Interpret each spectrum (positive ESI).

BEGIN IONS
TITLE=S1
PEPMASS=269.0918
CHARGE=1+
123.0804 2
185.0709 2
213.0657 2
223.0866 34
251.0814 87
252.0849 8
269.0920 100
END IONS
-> Tentatively 4-oxo-4-(9H-pyrido[3,4-b]indol-1-yl)butanoic acid, O=C(O)CCC(=O)c1nccc2c1[nH]c1ccccc12 (C15H12N2O3, [M+H]+). Confidence 0.53. It comes off at 282 s.
Ranked candidates for C15H12N2O3 [M+H]+: 4-oxo-4-(9H-pyrido[3,4-b]indol-1-yl)butanoic acid, O=C(O)CCC(=O)c1nccc2c1[nH]c1ccccc12 0.53 | other 0.47
Fragment ions: 223.0866 C14H11N2O+ loss of CH2O2 | 251.0814 C15H11N2O2+ loss of H2O | 269.0920 precursor

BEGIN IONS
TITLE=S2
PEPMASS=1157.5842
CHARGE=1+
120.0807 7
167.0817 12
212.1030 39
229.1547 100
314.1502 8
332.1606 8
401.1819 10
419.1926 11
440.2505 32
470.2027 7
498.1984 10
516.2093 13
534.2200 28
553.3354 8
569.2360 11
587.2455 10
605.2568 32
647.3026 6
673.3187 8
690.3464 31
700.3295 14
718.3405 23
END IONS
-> Small ions: 167.0817 C8H11N2O2+, 120.0807 C8H10N+. Formula: undetermined. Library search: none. It comes off at 219 s.

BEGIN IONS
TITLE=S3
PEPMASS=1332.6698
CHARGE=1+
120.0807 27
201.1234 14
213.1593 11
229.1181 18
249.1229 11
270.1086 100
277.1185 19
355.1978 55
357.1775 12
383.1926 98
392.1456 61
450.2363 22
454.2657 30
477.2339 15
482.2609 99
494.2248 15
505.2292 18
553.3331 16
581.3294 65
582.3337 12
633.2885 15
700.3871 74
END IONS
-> Small ions: 120.0807 C8H10N+. Formula: undetermined. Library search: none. It comes off at 212 s.

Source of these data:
Organism: Streptomyces sp.
Acquired on: Q Exactive
Method: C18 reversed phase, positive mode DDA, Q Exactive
Material: culture extract
Time: 14 days
Medium: ISP-2 agar
Extract: methanol
Study: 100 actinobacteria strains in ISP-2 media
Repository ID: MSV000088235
